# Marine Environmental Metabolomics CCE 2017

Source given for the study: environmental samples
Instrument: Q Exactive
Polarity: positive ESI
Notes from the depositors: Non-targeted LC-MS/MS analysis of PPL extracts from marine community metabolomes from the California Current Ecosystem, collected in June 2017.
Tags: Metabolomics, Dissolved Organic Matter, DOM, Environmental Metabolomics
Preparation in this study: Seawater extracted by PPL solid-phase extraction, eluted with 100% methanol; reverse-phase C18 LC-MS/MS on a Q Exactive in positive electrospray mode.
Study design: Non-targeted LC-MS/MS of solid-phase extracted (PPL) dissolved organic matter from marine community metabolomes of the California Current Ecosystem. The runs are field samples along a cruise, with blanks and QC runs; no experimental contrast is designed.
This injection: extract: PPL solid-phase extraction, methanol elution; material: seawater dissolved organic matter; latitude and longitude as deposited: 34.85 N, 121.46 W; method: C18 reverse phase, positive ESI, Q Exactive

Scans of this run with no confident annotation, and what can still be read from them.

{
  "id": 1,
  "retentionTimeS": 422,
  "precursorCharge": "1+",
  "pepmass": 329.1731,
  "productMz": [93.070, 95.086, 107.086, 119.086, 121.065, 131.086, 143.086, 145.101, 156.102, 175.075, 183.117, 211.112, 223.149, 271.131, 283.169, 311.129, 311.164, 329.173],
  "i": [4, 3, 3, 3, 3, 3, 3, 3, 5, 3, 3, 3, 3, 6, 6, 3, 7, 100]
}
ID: Fragments with one fitting formula: 156.102 C8H14NO2+, 143.086 C11H11+, 131.086 C10H11+, 121.065 C8H9O+, 119.086 C9H11+, 107.086 C8H11+, 95.086 C7H11+, 93.070 C7H9+. No confident formula. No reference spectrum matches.

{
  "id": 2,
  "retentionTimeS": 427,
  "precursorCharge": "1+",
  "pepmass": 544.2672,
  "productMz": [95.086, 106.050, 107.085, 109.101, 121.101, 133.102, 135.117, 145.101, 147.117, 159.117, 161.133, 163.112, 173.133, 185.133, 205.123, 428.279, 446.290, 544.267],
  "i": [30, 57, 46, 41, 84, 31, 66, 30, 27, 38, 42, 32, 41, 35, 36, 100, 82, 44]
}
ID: Fragments with one fitting formula: 173.133 C13H17+, 163.112 C11H15O+, 161.133 C12H17+, 159.117 C12H15+, 147.117 C11H15+, 135.117 C10H15+, 121.101 C9H13+, 109.101 C8H13+, 107.085 C8H11+, 106.050 C3H8NO3+, 95.086 C7H11+. No confident formula. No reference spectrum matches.

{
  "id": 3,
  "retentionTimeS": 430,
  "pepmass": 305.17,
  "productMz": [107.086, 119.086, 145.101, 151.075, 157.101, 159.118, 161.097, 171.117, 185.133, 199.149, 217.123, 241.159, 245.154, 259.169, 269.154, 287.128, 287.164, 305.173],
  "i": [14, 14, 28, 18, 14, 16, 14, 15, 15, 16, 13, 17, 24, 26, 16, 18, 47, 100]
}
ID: Probably not a sample metabolite as such: calcium adduct ion, CaC13H31NO2S+.

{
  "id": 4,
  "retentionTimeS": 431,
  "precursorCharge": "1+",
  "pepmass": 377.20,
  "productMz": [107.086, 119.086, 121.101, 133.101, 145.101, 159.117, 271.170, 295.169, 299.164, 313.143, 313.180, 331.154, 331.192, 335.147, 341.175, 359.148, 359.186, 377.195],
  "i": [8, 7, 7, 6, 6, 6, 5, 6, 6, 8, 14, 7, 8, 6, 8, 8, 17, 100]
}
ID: Probably not a sample metabolite as such: calcium adduct ion, CaC17H36NO3Cl+.

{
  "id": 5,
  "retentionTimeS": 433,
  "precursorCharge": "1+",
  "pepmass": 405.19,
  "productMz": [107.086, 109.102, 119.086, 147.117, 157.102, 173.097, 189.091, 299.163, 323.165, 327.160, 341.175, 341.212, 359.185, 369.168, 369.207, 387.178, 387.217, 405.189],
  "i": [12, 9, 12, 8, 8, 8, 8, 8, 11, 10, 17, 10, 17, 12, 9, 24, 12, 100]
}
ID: Fragments with one fitting formula: 147.117 C11H15+, 119.086 C9H11+, 109.102 C8H13+, 107.086 C8H11+. No confident formula. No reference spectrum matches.

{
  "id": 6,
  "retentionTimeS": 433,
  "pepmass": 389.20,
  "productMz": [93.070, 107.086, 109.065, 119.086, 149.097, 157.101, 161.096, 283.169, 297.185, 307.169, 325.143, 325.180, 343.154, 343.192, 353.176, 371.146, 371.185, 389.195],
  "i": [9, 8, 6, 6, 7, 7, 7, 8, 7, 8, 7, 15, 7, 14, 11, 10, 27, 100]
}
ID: Fragments with one fitting formula: 149.097 C10H13O+, 119.086 C9H11+, 109.065 C7H9O+, 107.086 C8H11+, 93.070 C7H9+. No confident formula. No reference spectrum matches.

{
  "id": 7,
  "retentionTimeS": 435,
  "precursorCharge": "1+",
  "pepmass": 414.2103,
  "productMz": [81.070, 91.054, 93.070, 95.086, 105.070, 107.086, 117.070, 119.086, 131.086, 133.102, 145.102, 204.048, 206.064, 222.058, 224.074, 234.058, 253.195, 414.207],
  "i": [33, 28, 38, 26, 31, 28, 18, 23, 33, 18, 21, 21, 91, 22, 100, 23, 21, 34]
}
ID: Fragments with one fitting formula: 131.086 C10H11+, 119.086 C9H11+, 117.070 C9H9+, 107.086 C8H11+, 105.070 C8H9+, 95.086 C7H11+, 93.070 C7H9+, 91.054 C7H7+, 81.070 C6H9+. No confident formula. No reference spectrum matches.

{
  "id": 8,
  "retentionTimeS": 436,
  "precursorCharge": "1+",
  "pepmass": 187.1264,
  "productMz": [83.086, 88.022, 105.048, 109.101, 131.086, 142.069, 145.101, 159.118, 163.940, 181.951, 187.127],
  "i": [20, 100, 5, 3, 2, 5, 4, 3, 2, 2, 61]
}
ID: Fragments with one fitting formula: 83.086 C6H11+. No confident formula. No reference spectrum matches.

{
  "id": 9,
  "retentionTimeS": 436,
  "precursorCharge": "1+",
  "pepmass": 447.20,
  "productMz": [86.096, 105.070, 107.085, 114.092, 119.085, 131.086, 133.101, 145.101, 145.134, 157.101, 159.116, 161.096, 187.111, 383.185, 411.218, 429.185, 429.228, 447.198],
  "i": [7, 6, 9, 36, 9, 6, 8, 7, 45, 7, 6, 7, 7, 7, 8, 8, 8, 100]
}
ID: Fragments with one fitting formula: 145.134 C7H17N2O+, 131.086 C10H11+, 119.085 C9H11+, 114.092 C6H12NO+, 107.085 C8H11+, 105.070 C8H9+, 86.096 C5H12N+. No confident formula. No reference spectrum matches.

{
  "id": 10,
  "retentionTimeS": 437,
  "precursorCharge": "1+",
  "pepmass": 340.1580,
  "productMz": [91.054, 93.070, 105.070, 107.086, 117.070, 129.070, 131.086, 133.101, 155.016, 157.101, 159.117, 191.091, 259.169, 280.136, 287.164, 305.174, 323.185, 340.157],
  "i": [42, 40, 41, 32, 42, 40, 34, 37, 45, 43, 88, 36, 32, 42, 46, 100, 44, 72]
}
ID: Fragments with one fitting formula: 159.117 C12H15+, 131.086 C10H11+, 129.070 C10H9+, 117.070 C9H9+, 107.086 C8H11+, 105.070 C8H9+, 93.070 C7H9+, 91.054 C7H7+. No confident formula. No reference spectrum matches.

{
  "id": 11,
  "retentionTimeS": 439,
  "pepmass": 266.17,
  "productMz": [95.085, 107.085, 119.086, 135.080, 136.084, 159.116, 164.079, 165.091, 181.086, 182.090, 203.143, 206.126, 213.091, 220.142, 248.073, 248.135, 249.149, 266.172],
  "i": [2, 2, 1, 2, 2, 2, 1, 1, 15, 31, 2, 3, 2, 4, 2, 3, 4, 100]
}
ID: Fragments with one fitting formula: 107.085 C8H11+, 95.085 C7H11+. No confident formula. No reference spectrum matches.

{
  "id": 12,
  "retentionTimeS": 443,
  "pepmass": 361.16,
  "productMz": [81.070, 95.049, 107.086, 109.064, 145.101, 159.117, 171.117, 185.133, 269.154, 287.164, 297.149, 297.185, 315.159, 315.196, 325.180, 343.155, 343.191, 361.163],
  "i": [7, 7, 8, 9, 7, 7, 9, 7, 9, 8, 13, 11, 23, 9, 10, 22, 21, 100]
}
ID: Probably not a sample metabolite as such: calcium adduct ion, CaC15H31NO4S+.

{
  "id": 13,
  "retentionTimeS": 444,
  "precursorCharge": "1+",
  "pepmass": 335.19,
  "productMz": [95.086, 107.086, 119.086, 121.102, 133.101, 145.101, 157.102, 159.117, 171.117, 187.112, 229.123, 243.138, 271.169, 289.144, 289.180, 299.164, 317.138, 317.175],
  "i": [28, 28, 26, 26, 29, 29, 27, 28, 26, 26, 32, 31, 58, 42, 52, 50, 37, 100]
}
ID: Probably not a sample metabolite as such: calcium adduct ion, CaC18H31O3+.

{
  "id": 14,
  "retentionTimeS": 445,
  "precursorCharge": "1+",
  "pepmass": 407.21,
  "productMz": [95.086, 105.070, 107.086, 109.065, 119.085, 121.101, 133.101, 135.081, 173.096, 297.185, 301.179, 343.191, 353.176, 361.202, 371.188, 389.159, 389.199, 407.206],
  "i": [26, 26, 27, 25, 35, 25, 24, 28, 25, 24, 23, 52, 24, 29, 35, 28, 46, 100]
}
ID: Fragments with one fitting formula: 135.081 C9H11O+, 121.101 C9H13+, 119.085 C9H11+, 109.065 C7H9O+, 107.086 C8H11+, 105.070 C8H9+, 95.086 C7H11+. No confident formula. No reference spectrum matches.

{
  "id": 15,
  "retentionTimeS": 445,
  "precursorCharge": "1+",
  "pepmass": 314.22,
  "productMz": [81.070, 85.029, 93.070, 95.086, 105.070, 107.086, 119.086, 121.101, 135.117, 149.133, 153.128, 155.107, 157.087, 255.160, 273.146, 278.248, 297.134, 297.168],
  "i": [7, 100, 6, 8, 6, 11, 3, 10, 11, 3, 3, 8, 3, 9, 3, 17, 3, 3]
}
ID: Fragments with one fitting formula: 135.117 C10H15+, 121.101 C9H13+, 107.086 C8H11+, 105.070 C8H9+, 95.086 C7H11+, 93.070 C7H9+, 85.029 C4H5O2+, 81.070 C6H9+. No confident formula. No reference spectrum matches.

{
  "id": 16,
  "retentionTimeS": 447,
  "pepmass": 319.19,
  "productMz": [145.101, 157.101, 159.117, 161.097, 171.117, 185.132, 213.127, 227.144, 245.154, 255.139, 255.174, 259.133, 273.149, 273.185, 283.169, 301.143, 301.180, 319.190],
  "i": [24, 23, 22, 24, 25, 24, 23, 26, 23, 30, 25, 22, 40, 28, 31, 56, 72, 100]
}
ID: Fragments with one fitting formula: 171.117 C13H15+, 159.117 C12H15+. No confident formula. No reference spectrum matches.

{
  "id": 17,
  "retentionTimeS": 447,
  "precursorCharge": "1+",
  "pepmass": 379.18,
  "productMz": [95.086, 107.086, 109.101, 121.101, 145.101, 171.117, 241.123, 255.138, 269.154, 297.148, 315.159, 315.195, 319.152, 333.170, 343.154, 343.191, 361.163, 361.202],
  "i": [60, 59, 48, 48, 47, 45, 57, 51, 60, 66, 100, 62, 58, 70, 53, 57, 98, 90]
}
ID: Probably not a sample metabolite as such: calcium adduct ion, CaC16H34NO4Cl+.

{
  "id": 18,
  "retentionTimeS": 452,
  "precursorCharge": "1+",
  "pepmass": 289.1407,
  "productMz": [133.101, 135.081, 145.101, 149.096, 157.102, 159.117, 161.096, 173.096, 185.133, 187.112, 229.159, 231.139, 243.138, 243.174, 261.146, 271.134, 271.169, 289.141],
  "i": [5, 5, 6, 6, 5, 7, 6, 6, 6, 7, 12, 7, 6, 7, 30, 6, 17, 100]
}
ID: Fragments with one fitting formula: 159.117 C12H15+, 149.096 C10H13O+, 135.081 C9H11O+. No confident formula. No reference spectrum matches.

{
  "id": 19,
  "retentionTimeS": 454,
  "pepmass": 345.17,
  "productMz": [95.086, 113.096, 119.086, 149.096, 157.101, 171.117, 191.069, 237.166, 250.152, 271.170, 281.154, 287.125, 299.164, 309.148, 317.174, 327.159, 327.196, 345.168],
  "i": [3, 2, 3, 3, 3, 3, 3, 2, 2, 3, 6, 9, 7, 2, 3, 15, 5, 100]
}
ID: Fragments with one fitting formula: 171.117 C13H15+, 149.096 C10H13O+, 119.086 C9H11+, 113.096 C7H13O+, 95.086 C7H11+. No confident formula. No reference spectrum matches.

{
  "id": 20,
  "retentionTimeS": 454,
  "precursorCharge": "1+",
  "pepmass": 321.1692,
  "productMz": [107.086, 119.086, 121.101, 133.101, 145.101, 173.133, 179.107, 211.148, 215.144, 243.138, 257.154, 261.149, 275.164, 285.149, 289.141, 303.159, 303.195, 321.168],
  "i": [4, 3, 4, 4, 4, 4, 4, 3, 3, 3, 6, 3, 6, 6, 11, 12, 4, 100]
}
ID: Fragments with one fitting formula: 173.133 C13H17+, 121.101 C9H13+, 119.086 C9H11+, 107.086 C8H11+. No confident formula. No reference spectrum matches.

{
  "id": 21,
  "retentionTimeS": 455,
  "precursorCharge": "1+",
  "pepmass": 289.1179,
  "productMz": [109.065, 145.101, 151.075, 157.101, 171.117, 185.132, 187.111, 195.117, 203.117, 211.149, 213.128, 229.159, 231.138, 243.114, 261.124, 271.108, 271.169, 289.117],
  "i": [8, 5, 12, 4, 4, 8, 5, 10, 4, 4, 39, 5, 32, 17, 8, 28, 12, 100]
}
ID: Fragments with one fitting formula: 109.065 C7H9O+. No confident formula. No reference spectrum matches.

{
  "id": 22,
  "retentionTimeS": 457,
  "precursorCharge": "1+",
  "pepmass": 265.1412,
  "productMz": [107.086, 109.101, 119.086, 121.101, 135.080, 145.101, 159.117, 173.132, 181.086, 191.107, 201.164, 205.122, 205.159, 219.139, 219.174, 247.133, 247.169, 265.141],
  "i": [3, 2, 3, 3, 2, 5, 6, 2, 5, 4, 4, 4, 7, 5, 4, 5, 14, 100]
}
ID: Fragments with one fitting formula: 121.101 C9H13+, 109.101 C8H13+, 107.086 C8H11+. No confident formula. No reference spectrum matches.

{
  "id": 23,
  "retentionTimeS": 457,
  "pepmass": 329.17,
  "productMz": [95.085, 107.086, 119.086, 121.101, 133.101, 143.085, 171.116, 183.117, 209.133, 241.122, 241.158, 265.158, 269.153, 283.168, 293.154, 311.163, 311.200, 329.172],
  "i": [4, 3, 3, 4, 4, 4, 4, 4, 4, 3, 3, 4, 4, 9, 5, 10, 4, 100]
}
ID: Fragments with one fitting formula: 171.116 C13H15+, 121.101 C9H13+, 119.086 C9H11+, 107.086 C8H11+, 95.085 C7H11+. No confident formula. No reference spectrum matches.

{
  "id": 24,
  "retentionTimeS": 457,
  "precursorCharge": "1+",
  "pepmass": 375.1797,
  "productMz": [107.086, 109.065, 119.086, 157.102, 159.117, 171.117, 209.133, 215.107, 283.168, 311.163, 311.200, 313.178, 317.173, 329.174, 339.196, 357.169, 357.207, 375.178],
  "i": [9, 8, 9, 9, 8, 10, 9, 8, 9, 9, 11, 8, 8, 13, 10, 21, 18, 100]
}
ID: Fragments with one fitting formula: 171.117 C13H15+, 159.117 C12H15+, 119.086 C9H11+, 109.065 C7H9O+, 107.086 C8H11+. No confident formula. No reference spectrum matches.

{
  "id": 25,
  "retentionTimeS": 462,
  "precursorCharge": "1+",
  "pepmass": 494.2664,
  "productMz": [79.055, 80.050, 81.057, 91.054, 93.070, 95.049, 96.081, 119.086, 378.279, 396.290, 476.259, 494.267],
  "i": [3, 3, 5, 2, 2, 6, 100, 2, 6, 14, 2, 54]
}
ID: Fragments with one fitting formula: 96.081 C6H10N+, 95.049 C6H7O+. No confident formula. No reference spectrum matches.
